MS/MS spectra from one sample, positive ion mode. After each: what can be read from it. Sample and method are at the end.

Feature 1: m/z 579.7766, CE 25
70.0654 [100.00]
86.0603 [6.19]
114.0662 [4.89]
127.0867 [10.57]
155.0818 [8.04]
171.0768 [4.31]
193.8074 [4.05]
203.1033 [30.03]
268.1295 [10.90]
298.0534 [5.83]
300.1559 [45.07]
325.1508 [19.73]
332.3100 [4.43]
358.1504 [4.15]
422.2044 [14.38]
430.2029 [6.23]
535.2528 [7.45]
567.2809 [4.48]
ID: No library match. Formula: undetermined. By mass alone: 155.0818 C7H11N2O2+, 127.0867 C6H11N2O+, 86.0603 C4H8NO+, 70.0654 C4H8N+. Often a marker: 70.0654 (proline immonium); isomers are possible.

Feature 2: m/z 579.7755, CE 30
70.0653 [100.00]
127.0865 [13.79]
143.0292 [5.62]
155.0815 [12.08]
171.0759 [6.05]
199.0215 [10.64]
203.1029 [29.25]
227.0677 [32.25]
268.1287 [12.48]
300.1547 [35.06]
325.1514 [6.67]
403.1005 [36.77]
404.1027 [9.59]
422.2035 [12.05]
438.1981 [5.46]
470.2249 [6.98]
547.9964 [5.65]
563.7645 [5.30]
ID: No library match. Formula: undetermined. By mass alone: 155.0815 C7H11N2O2+, 127.0865 C6H11N2O+, 70.0653 C4H8N+. Often a marker: 70.0653 (proline immonium); isomers are possible.

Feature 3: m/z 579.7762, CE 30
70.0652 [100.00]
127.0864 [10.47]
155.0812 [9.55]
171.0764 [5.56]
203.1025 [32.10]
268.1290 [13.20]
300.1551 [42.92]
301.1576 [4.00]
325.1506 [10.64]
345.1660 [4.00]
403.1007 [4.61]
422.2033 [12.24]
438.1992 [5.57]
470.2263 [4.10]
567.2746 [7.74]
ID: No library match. Formula: undetermined. By mass alone: 171.0764 C7H11N2O3+, 127.0864 C6H11N2O+, 70.0652 C4H8N+. Often a marker: 70.0652 (proline immonium); isomers are possible.

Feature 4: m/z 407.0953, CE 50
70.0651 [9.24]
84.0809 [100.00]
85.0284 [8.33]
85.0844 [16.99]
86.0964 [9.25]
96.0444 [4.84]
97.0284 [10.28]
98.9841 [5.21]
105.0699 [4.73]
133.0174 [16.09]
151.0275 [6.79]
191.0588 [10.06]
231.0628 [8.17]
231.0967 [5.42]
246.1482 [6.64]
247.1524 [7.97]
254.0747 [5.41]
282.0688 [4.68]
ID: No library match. Formula: undetermined. By mass alone: 97.0284 C5H5O2+, 86.0964 C5H12N+, 85.0284 C4H5O2+, 84.0809 C5H10N+, 70.0651 C4H8N+. Often a marker: 84.0809 (lysine or pipecolate immonium); isomers are possible.

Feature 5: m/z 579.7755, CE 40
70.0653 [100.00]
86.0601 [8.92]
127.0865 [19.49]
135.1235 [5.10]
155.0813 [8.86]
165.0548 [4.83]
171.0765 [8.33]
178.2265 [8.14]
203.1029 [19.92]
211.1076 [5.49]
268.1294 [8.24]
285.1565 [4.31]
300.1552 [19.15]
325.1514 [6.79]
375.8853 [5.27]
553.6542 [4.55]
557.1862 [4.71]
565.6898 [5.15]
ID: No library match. Formula: undetermined. By mass alone: 171.0765 C7H11N2O3+, 155.0813 C7H11N2O2+, 127.0865 C6H11N2O+, 86.0601 C4H8NO+, 70.0653 C4H8N+. Often a marker: 70.0653 (proline immonium); isomers are possible.

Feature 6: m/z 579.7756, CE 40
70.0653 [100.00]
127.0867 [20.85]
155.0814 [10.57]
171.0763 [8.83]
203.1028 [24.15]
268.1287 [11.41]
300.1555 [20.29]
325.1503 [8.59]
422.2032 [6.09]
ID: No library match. Formula: undetermined. By mass alone: 171.0763 C7H11N2O3+, 155.0814 C7H11N2O2+, 127.0867 C6H11N2O+, 70.0653 C4H8N+. Often a marker: 70.0653 (proline immonium); isomers are possible.

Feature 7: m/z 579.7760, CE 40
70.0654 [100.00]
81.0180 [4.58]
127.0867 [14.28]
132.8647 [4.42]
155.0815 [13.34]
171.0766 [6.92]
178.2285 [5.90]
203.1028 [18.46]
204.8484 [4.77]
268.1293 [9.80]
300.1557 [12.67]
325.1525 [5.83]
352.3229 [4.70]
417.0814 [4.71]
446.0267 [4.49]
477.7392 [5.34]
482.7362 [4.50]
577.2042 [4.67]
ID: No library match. Formula: undetermined. By mass alone: 171.0766 C7H11N2O3+, 155.0815 C7H11N2O2+, 127.0867 C6H11N2O+, 70.0654 C4H8N+. Often a marker: 70.0654 (proline immonium); isomers are possible.

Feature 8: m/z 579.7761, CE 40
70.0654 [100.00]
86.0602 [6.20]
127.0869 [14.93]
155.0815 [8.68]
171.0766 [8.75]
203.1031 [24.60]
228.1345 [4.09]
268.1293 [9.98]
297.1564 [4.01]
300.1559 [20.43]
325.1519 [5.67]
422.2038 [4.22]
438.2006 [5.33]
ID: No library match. Formula: undetermined. By mass alone: 171.0766 C7H11N2O3+, 155.0815 C7H11N2O2+, 127.0869 C6H11N2O+, 86.0602 C4H8NO+, 70.0654 C4H8N+. Often a marker: 70.0654 (proline immonium); isomers are possible.

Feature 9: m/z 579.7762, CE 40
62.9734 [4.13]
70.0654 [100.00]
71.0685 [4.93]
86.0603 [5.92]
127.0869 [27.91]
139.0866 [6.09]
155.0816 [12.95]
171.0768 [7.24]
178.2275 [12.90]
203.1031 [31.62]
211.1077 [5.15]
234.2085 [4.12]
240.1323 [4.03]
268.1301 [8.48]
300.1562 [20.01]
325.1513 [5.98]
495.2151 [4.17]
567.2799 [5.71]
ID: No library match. Formula: undetermined. By mass alone: 171.0768 C7H11N2O3+, 155.0816 C7H11N2O2+, 139.0866 C7H11N2O+, 127.0869 C6H11N2O+, 86.0603 C4H8NO+, 70.0654 C4H8N+. Often a marker: 70.0654 (proline immonium); isomers are possible.

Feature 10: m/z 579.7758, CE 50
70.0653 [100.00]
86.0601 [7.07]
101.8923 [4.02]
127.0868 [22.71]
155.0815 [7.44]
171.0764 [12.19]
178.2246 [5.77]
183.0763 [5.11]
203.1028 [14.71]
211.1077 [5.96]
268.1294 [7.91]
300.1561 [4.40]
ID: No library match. Formula: undetermined. By mass alone: 171.0764 C7H11N2O3+, 155.0815 C7H11N2O2+, 127.0868 C6H11N2O+, 86.0601 C4H8NO+, 70.0653 C4H8N+. Often a marker: 70.0653 (proline immonium); isomers are possible.

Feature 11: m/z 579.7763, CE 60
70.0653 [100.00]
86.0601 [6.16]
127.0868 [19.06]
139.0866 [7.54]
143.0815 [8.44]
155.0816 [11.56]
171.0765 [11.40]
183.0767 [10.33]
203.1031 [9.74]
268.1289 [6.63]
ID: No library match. Formula: undetermined. By mass alone: 171.0765 C7H11N2O3+, 155.0816 C7H11N2O2+, 143.0815 C6H11N2O2+, 139.0866 C7H11N2O+, 127.0868 C6H11N2O+, 86.0601 C4H8NO+, 70.0653 C4H8N+. Often a marker: 70.0653 (proline immonium); isomers are possible.

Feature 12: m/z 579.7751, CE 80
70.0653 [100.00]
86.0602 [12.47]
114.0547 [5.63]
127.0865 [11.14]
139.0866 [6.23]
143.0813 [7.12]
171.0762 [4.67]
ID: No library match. Formula: undetermined. By mass alone: 143.0813 C6H11N2O2+, 139.0866 C7H11N2O+, 127.0865 C6H11N2O+, 114.0547 C5H8NO2+, 86.0602 C4H8NO+, 70.0653 C4H8N+. Often a marker: 70.0653 (proline immonium); isomers are possible.

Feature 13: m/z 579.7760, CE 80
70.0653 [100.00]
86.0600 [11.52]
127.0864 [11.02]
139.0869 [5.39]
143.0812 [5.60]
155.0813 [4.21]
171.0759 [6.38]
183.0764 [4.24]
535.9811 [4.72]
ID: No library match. Formula: undetermined. By mass alone: 139.0869 C7H11N2O+, 127.0864 C6H11N2O+, 86.0600 C4H8NO+, 70.0653 C4H8N+. Often a marker: 70.0653 (proline immonium); isomers are possible.

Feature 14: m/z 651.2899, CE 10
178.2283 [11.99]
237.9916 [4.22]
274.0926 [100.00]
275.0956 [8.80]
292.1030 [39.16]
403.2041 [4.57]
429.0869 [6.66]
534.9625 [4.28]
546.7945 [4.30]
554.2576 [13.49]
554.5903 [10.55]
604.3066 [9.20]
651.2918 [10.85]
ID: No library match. Formula: undetermined.

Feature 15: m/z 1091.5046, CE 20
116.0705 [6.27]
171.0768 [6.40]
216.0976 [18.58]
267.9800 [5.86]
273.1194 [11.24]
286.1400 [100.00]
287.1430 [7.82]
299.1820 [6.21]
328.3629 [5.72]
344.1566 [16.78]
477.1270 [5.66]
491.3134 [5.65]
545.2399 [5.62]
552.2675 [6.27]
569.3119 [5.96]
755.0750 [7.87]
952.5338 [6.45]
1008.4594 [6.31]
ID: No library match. Formula: undetermined. By mass alone: 171.0768 C7H11N2O3+, 116.0705 C5H10NO2+.

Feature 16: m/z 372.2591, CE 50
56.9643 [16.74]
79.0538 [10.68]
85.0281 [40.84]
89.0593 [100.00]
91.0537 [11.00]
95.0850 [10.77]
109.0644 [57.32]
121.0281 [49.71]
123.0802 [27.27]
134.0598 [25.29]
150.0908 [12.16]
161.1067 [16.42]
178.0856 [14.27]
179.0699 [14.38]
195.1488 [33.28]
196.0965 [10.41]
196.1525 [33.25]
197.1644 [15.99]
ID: The ion is C16H38NO8+. A better scan would help confirm this.
Peak assignments: m/z 196.0965 C10H14NO3+ | m/z 179.0699 C10H11O3+ | m/z 178.0856 C10H12NO2+ | m/z 150.0908 C9H12NO+ | m/z 123.0802 C8H11O+ | m/z 121.0281 C7H5O2+ | m/z 109.0644 C7H9O+ | m/z 95.0850 C7H11+ | m/z 91.0537 C7H7+ | m/z 89.0593 C4H9O2+ | m/z 85.0281 C4H5O2+ | m/z 79.0538 C6H7+

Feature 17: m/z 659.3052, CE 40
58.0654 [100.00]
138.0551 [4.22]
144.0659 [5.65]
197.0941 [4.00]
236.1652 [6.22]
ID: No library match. Formula: undetermined. By mass alone: 144.0659 C6H10NO3+, 58.0654 C3H8N+.

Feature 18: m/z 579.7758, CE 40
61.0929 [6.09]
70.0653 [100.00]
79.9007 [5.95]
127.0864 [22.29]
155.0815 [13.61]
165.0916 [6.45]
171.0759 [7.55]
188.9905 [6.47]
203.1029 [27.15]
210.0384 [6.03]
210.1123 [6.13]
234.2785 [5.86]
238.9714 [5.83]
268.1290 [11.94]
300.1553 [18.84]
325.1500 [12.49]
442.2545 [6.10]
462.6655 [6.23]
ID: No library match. Formula: undetermined. By mass alone: 165.0916 C10H13O2+, 155.0815 C7H11N2O2+, 127.0864 C6H11N2O+, 70.0653 C4H8N+. Often a marker: 70.0653 (proline immonium); isomers are possible.

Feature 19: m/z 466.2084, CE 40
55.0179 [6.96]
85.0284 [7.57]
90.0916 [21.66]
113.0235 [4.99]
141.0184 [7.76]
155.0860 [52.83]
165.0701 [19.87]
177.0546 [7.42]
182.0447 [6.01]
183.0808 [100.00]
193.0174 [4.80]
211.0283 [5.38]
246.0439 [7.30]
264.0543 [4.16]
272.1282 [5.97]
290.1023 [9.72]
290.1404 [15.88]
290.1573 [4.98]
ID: Tentative composition C23H32NO9+. A better scan would help confirm this.
Peak assignments: m/z 290.1023 C15H16NO5+ | m/z 272.1282 C16H18NO3+ | m/z 183.0808 C13H11O+ | m/z 182.0447 C8H8NO4+ | m/z 177.0546 C10H9O3+ | m/z 165.0701 C13H9+ | m/z 155.0860 C12H11+ | m/z 141.0184 C6H5O4+ | m/z 113.0235 C5H5O3+ | m/z 90.0916 C4H12NO+ | m/z 85.0284 C4H5O2+ | m/z 55.0179 C3H3O+

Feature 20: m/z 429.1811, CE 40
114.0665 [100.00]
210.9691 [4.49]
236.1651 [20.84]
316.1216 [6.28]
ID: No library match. Formula candidates: C18H29N4O6S+ (83% of fragment height). By mass alone: 114.0665 C4H8N3O+.

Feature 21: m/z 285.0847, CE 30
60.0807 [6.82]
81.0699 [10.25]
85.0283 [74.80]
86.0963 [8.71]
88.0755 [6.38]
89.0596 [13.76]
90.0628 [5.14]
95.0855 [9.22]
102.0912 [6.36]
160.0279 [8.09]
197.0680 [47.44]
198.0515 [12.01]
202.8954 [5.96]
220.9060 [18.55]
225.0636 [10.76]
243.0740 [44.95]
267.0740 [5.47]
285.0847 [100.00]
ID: C13H14N2NaO4+; most likely C13H14N2O4 as [M+Na]+. No structure assigned.
Peak assignments: m/z 285.0847 C13H14N2NaO4+ (precursor) | m/z 267.0740 C13H12N2NaO3+ (loss of H2O) | m/z 243.0740 C11H12N2NaO3+ (loss of C2H2O) | m/z 225.0636 C11H10N2NaO2+ (loss of C2H4O2) | m/z 197.0680 C10H10N2NaO+ (loss of C3H4O3) | m/z 95.0855 C7H11+ | m/z 89.0596 C4H9O2+ | m/z 88.0755 C4H10NO+ | m/z 85.0283 C4H5O2+ | m/z 81.0699 C6H9+ | m/z 60.0807 C3H10N+

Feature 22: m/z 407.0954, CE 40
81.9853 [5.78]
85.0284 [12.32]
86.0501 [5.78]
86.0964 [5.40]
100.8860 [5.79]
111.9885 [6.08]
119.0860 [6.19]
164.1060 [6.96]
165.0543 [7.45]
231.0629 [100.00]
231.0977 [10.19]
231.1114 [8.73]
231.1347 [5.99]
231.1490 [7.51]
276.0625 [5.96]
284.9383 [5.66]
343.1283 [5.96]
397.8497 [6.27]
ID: Tentative composition C17H20NaO10+. A better scan would help confirm this.
Chance of each structure for C17H20O10 [M+Na]+: O=C1CCC(Cc2ccc(OC3OC(C(=O)O)C(O)C(O)C3O)c(O)c2)O1: 15% | O=C1CCC(Cc2cc(O)cc(OC3OC(C(=O)O)C(O)C(O)C3O)c2)O1: 9% | O=C1CCC(Cc2ccc(O)c(OC3OC(C(=O)O)C(O)C(O)C3O)c2)O1: 4% | something else: 72%
Peak assignments: m/z 231.0629 C11H12NaO4+ | m/z 165.0543 C9H9O3+ | m/z 119.0860 C9H11+ | m/z 85.0284 C4H5O2+

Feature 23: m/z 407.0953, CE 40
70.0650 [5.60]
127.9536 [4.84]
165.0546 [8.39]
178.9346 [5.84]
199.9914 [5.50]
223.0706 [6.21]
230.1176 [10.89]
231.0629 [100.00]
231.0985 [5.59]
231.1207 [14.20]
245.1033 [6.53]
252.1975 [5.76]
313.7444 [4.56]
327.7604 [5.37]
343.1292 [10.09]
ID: Tentative composition C17H20NaO10+.
Peak assignments: m/z 245.1033 C11H17O6+ | m/z 231.0629 C11H12NaO4+ | m/z 165.0546 C9H9O3+

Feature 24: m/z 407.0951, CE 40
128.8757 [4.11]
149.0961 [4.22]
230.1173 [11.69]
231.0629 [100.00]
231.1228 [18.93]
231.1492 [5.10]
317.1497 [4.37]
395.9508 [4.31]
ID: C17H20NaO10+; most likely C17H20O10 as [M+Na]+. No structure assigned. A better scan would help confirm this.
Chance of each structure for C17H20O10 [M+Na]+: O=C1CCC(Cc2ccc(OC3OC(C(=O)O)C(O)C(O)C3O)c(O)c2)O1: 4% | O=C1CCC(Cc2cc(O)cc(OC3OC(C(=O)O)C(O)C(O)C3O)c2)O1: 3% | COc1cc(C=CC(C)=O)c(O)cc1OC1OC(C(=O)O)C(O)C(O)C1O: 3% | something else: 90%
Peak assignments: m/z 231.0629 C11H12NaO4+ | m/z 149.0961 C10H13O+

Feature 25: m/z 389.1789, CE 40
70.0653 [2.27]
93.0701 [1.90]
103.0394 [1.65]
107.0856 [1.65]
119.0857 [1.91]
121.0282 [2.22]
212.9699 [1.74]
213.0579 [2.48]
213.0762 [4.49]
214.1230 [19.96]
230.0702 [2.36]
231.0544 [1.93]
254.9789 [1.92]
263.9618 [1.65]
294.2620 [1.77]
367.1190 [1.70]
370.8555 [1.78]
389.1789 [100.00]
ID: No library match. Formula: undetermined. By mass alone: 121.0282 C7H5O2+, 119.0857 C9H11+, 107.0856 C8H11+, 103.0394 C4H7O3+, 93.0701 C7H9+, 70.0653 C4H8N+.

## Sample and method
Organism listed for the study: Homo sapiens
Study: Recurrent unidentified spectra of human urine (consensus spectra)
